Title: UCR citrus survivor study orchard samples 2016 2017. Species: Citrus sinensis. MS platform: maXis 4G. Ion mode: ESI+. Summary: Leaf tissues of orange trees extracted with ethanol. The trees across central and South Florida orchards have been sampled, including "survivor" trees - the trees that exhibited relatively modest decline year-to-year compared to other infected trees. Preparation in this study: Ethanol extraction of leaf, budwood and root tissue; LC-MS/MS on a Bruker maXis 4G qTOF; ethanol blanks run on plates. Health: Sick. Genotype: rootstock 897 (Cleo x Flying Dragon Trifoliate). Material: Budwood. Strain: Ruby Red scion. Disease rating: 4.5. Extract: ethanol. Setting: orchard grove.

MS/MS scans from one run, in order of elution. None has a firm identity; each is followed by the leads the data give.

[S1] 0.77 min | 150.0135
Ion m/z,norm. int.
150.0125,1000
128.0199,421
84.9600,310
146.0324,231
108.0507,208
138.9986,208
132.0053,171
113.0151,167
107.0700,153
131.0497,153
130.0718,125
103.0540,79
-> Not annotated.

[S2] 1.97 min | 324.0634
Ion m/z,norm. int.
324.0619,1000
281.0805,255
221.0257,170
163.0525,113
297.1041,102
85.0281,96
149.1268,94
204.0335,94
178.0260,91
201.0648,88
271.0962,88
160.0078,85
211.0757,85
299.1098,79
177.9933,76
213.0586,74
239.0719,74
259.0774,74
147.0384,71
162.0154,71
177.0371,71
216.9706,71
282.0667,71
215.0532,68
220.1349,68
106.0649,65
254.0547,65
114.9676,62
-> Fragments with one fitting formula: 106.0649 C7H8N+, 85.0281 C4H5O2+.

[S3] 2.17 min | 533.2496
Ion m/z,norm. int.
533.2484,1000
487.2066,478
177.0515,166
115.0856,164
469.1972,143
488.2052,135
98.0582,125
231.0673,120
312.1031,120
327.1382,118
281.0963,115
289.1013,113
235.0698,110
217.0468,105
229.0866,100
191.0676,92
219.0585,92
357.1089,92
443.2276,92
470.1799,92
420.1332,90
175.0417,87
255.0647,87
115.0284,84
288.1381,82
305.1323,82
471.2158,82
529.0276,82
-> Candidate ion formulas, none certain: C28H38KN4O4+ 0.51. The first would be C28H38N4O4 as [M+K]+. If C28H38KN4O4+: peaks explained: 487.2066 C26H32KN4O3+, 471.2158 C26H32KN4O2+, 470.1799 C26H29KN3O3+, 469.1972 C26H30KN4O2+, 420.1332 C21H23KN3O4+, 357.1089 C19H18KN4O+, 305.1323 C19H22KO+, 289.1013 C23H13+, 281.0963 C21H13O+, 235.0698 C11H11N2O4+, 219.0585 C14H12K+, 217.0468 C8H10KN4O+, 191.0676 C7H12KN4+, 115.0856 C5H11N2O+. Neutral losses: C2H6O to 487.2066.

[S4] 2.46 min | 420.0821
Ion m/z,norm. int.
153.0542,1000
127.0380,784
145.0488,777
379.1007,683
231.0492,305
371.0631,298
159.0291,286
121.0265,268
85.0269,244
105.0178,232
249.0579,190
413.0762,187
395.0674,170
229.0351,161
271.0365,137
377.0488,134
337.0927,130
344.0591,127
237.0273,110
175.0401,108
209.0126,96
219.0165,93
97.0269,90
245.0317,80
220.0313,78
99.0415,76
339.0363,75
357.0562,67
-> Candidate ion formulas, none certain: C17H23KN3O3S2+ 0.72. The first would be C17H23N3O3S2 as [M+K]+. If C17H23KN3O3S2+: assigned ions: 339.0363 C16H16KN2S2+, 271.0365 C14H11N2S2+, 249.0579 C13H13O3S+, 220.0313 C8H11KN3S+, 219.0165 C8H8KN2O3+, 175.0401 C10H7O3+, 159.0291 C7H11S2+, 153.0542 C8H9O3+, 127.0380 C6H7O3+.

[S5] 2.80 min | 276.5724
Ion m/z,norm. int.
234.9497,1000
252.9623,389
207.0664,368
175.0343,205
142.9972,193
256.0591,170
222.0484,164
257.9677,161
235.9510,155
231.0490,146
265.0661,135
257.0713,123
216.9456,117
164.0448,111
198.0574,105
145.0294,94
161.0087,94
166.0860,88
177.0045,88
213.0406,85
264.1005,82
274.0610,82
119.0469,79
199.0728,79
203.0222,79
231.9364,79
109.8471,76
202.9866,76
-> Unknown.

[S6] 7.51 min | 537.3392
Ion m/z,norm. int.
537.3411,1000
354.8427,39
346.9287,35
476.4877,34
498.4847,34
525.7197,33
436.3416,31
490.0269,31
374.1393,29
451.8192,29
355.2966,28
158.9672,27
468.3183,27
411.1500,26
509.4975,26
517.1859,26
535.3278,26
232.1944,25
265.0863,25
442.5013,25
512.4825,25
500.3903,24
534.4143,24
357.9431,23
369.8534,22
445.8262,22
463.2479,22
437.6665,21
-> Ion formula C28H50NaO8+; adduct and structure open. Another ion of the same compound would help confirm this.

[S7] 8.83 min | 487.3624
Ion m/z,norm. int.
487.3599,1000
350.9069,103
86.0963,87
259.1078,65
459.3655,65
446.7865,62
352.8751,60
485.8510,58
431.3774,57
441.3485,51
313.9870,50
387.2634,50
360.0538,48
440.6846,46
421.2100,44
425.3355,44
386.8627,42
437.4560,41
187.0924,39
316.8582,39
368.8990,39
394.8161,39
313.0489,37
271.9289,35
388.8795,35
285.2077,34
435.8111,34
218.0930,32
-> Neutral losses: CO to 459.3655. Fragments with one fitting formula: 86.0963 C5H12N+. Commonly read as 86.0963 (leucine or isoleucine immonium), though other structures fit.

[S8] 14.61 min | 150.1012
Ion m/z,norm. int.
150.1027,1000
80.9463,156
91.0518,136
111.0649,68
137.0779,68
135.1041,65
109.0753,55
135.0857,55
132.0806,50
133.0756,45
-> Best ion formula, uncertain: C8H12N3+. This scan alone may not settle the call.
